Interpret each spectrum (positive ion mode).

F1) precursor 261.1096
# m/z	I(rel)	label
107.086	9	C8H11+
135.080	10	C9H11O+
145.101	10	C11H13+
159.081	9	C11H11O+
159.117	11	C12H15+
171.117	13
173.096	13	C12H13O+
173.132	15
187.112	10	C13H15O+
187.149	10
197.096	9
201.091	12	C13H13O2+
201.127	14
215.107	25
215.143	20
243.101	31
243.137	17
261.111	100	C13H18NaO4+ (precursor)
ID: Likely formula C13H18O4 ([M+Na]+, ion C13H18NaO4+). Estimated probability 0.88. It comes off at 447 s.

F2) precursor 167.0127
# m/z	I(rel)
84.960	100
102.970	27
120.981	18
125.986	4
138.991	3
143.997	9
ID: Reads as inorganic or metal-containing ion. Estimated probability 0.80. It comes off at 438 s.

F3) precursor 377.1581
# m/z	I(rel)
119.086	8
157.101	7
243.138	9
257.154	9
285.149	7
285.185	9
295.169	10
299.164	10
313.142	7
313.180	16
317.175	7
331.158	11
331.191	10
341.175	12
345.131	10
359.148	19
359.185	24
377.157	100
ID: Mass differences fit H2O to 359.148, CH4O to 345.131, CH2O2 + H2O to 313.142. Fragments with one fitting formula: 157.101 C12H13+, 119.086 C9H11+. No formula scored well. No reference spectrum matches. It comes off at 441 s.

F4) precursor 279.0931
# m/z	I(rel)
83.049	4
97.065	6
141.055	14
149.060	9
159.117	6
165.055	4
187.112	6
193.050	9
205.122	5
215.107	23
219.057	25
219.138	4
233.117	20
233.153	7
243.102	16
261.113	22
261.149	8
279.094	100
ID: Tentative composition C18H16OP+. A better scan would help confirm this. It comes off at 460 s.

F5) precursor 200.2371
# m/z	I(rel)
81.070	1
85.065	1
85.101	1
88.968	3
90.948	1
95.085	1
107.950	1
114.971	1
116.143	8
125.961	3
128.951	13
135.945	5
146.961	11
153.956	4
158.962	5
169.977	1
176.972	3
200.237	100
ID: Tentative composition C13H30N+. This spectrum alone may not be enough to confirm it. It comes off at 466 s.

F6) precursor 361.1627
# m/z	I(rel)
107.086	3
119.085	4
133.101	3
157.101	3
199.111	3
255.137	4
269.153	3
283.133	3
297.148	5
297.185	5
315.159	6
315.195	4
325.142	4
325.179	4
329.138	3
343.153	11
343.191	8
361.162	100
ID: Mass differences fit H2O to 343.153, 2 H2O to 325.142, CH2O2 + H2O to 297.148, C6H10O5 to 199.111. Fragments with one fitting formula: 133.101 C10H13+, 119.085 C9H11+, 107.086 C8H11+. No formula scored well. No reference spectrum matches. It comes off at 459 s.

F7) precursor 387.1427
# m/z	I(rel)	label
133.101	9	C10H13+
135.080	7	C9H11O+
149.024	7	C8H5O3+
263.107	52	C18H15O2+
281.117	11	C18H17O3+
305.117	12
323.127	9
323.165	9
327.159	9
341.138	19
341.176	14
343.151	8	C18H24NaO5+
343.189	9
346.170	10
351.159	8
369.132	8	C19H22NaO6+
369.169	20
387.139	100	C19H24NaO7+ (precursor)
ID: Tentative composition C19H24NaO7+. This ion alone may not settle the call. Estimated probability 0.55. It comes off at 425 s.

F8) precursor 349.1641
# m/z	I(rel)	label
157.101	12	C12H13+
159.117	11	C12H15+
171.117	13	C13H15+
229.122	11	C15H17O2+
243.138	17	C16H19O2+
257.154	20	C17H21O2+
271.134	11	C17H19O3+
271.168	11
285.148	25	C18H21O3+
285.185	23
303.159	26	C18H23O4+
303.195	13
313.143	13	C19H21O4+
313.180	15
317.137	12	C18H21O5+
331.153	38	C19H23O5+
331.190	25
349.163	100	C19H25O6+ (precursor)
ID: Likely formula C19H24O6 ([M+H]+, ion C19H25O6+). Estimated probability 0.88. It comes off at 436 s.

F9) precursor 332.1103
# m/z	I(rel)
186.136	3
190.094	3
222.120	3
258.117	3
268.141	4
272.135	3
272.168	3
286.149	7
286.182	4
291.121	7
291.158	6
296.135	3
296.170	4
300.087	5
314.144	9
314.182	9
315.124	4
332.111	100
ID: No formula scored well. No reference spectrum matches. It comes off at 428 s.

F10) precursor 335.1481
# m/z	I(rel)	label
107.085	13	C8H11+
119.085	18	C9H11+
135.117	23	C10H15+
159.117	14	C12H15+
161.132	19	C12H17+
171.117	13	C13H15+
229.122	13	C15H17O2+
243.138	15	C16H19O2+
257.153	15	C17H21O2+
271.133	17	C17H19O3+
271.169	40
275.164	14
289.144	19	C17H21O4+
289.180	50
299.164	25
317.138	24	C18H21O5+
317.175	57
335.147	100	C18H23O6+ (precursor)
ID: Composition C18H23O6+; not identified further. Estimated probability 0.99. It comes off at 435 s.

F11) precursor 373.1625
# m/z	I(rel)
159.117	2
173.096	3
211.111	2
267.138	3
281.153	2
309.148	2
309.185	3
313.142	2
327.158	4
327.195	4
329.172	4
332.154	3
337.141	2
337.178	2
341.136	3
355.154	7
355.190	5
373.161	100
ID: Mass differences fit CH4O to 341.136, 2 H2O to 337.141, CO2 to 329.172, CH2O2 to 327.158. Fragments with one fitting formula: 159.117 C12H15+. No formula scored well. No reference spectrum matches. It comes off at 430 s.

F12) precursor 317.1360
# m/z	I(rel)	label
145.101	5	C11H13+
171.117	6	C13H15+
197.133	4	C15H17+
211.112	5	C15H15O+
211.148	4
225.127	4	C16H17O+
243.138	4	C16H19O2+
253.159	5
257.118	4
257.154	5
259.094	8	C13H16NaO4+
271.134	4
271.169	10
273.146	5	C15H22NaO3+
276.128	5
299.128	11
299.164	11
317.136	100	C16H22NaO5+ (precursor)
ID: Likely formula C16H22O5 ([M+Na]+, ion C16H22NaO5+). A better scan would help confirm this. Estimated probability 0.81. It comes off at 454 s.

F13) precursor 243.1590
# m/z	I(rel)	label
81.070	18	C6H9+
83.086	8	C6H11+
95.086	28	C7H11+
97.065	7	C6H9O+
105.070	11	C8H9+
119.085	19	C9H11+
121.101	8	C9H13+
123.080	15	C8H11O+
133.101	16	C10H13+
135.117	10	C10H15+
137.132	14	C10H17+
147.117	8	C11H15+
161.132	79	C12H17+
171.117	18	C13H15+
179.143	43	C12H19O+
189.127	27	C13H17O+
207.138	14	C13H19O2+
243.159	100	C13H23O4+ (precursor)
ID: Likely formula C13H22O4 ([M+H]+, ion C13H23O4+). Estimated probability 0.97. It comes off at 470 s.

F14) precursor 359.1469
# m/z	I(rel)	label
107.086	3	C8H11+
121.101	3	C9H13+
159.117	3	C12H15+
197.132	3	C15H17+
209.133	3	C16H17+
211.147	3	C16H19+
281.154	3
285.185	4
295.133	3
295.169	6
299.164	3
313.180	5
315.157	4	C17H24NaO4+
318.139	3
323.164	4
341.141	8
341.174	10
359.146	100	C18H24NaO6+ (precursor)
ID: Likely formula C18H24O6 ([M+Na]+, ion C18H24NaO6+). This ion alone may not settle the call. Estimated probability 0.92. It comes off at 447 s.

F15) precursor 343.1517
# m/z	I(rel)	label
105.070	2	C8H9+
107.085	3	C8H11+
119.085	2	C9H11+
171.118	2	C13H15+
173.096	2	C12H13O+
209.133	3	C16H17+
223.112	2	C16H15O+
237.128	2	C17H17O+
269.154	2	C18H21O2+
281.121	2
281.151	19	C17H22NaO2+
283.133	3	C18H19O3+
297.149	4
297.185	4
299.162	4	C17H24NaO3+
325.143	6
325.179	4
343.152	100	C18H24NaO5+ (precursor)
ID: Tentative composition C18H24NaO5+. Estimated probability 0.85. It comes off at 458 s.

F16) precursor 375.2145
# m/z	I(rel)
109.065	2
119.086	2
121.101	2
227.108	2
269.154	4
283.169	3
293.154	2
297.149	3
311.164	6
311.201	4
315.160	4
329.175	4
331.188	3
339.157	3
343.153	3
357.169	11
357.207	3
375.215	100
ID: Fragments with one fitting formula: 121.101 C9H13+, 119.086 C9H11+, 109.065 C7H9O+. No formula scored well. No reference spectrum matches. It comes off at 448 s.

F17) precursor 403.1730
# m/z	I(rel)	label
123.080	3	C8H11O+
133.101	3	C10H13+
297.186	3
311.165	3	C20H23O3+
315.157	3	C17H24NaO4+
321.186	4
339.159	3
339.196	5
341.174	3
343.193	3
357.169	5
357.206	5
362.165	5
367.191	4
371.148	7	C19H24NaO6+
385.163	6	C20H26NaO6+
385.205	8
403.173	100	C20H28NaO7+ (precursor)
ID: Tentative composition C20H28NaO7+. Estimated probability 0.87. It comes off at 449 s.

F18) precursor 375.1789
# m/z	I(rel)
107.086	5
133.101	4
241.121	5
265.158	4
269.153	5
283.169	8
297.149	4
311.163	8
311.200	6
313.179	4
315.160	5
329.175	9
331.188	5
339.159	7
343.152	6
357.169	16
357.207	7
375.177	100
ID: Mass differences fit H2O to 357.169, 2 H2O to 339.159, CH2O2 to 329.175, CH2O2 + H2O to 311.163. Fragments with one fitting formula: 133.101 C10H13+, 107.086 C8H11+. No formula scored well. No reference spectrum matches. It comes off at 449 s.

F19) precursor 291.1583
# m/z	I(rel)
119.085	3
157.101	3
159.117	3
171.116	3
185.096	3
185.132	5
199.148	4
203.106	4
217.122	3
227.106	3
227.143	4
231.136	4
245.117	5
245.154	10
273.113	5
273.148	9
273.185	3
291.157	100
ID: Mass differences fit H2O to 273.148, CH2O2 to 245.154, C2H6O to 245.117, CH2O2 + H2O to 227.143. Fragments with one fitting formula: 171.116 C13H15+, 159.117 C12H15+, 157.101 C12H13+, 119.085 C9H11+. No formula scored well. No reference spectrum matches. It comes off at 469 s.

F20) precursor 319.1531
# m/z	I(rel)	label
157.101	7	C12H13+
161.096	7	C11H13O+
171.117	12	C13H15+
185.132	7	C14H17+
213.128	8	C15H17O+
227.143	7	C16H19O+
245.154	7	C16H21O2+
255.138	9	C17H19O2+
255.175	7
257.153	7	C17H21O2+
259.170	29
273.149	13	C17H21O3+
273.185	8
283.133	6	C18H19O3+
283.170	8
301.144	17	C18H21O4+
301.180	17
319.152	100	C18H23O5+ (precursor)
ID: Tentative composition C18H23O5+. Estimated probability 0.86. It comes off at 447 s.

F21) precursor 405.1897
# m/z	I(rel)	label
119.085	5	C9H11+
121.101	5	C9H13+
145.101	7	C11H13+
159.117	5	C12H15+
173.096	5	C12H13O+
267.138	5	C18H19O2+
295.171	5
313.179	5	C20H25O3+
323.164	6	C21H23O3+
327.158	6	C20H23O4+
341.175	13	C21H25O4+
359.184	9	C21H27O5+
369.169	8	C22H25O5+
369.209	5
373.163	6
387.176	21
387.218	8
405.189	100	C22H29O7+ (precursor)
ID: Likely formula C22H28O7 ([M+H]+, ion C22H29O7+). Estimated probability 0.83. It comes off at 441 s.

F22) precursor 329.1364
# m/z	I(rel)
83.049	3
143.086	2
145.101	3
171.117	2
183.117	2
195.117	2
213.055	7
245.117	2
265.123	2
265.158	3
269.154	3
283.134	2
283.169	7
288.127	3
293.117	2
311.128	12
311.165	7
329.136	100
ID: Tentative composition C17H22NaO5+. This ion alone may not settle the call. It comes off at 465 s.

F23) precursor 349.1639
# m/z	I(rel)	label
107.085	8	C8H11+
119.086	8	C9H11+
159.117	9	C12H15+
171.117	12	C13H15+
229.123	12	C15H17O2+
243.137	11	C16H19O2+
257.154	11	C17H21O2+
271.170	9	C18H23O2+
285.149	14	C18H21O3+
285.185	21
303.159	14	C18H23O4+
303.196	12
313.179	16
317.137	12
331.153	26	C19H23O5+
331.191	23
332.158	52
349.163	100	C19H25O6+ (precursor)
ID: Likely formula C19H24O6 ([M+H]+, ion C19H25O6+). Estimated probability 0.84. It comes off at 470 s.

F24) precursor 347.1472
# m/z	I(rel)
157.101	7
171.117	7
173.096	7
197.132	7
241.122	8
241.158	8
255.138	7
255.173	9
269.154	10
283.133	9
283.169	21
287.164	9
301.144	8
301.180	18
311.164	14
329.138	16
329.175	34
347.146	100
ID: Mass differences fit H2O to 329.138. Fragments with one fitting formula: 171.117 C13H15+, 157.101 C12H13+. No formula scored well. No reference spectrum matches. It comes off at 435 s.

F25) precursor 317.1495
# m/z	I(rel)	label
157.101	3
169.101	3
171.117	3
183.117	3
211.113	3
211.148	3
243.113	100	C14H15N2O2+
253.122	2
253.160	3
257.124	2
257.154	3
271.133	4
271.170	7
273.147	3
275.140	3
285.124	25	C16H17N2O3+
299.128	5
299.165	7
ID: Likely formula C17H20N2O4 ([M+H]+, ion C17H21N2O4+). Estimated probability 0.78. It comes off at 424 s.

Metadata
Source given for the study: environmental samples
Mass spectrometer: Q Exactive
Preparation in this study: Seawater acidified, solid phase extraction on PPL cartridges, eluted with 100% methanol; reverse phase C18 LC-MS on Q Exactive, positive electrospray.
Extract: solid phase extraction (PPL), methanol
Setting: oxycline
Method: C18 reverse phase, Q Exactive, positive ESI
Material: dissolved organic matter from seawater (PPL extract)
Title: Lab ETNP 2017 and 2018
Repository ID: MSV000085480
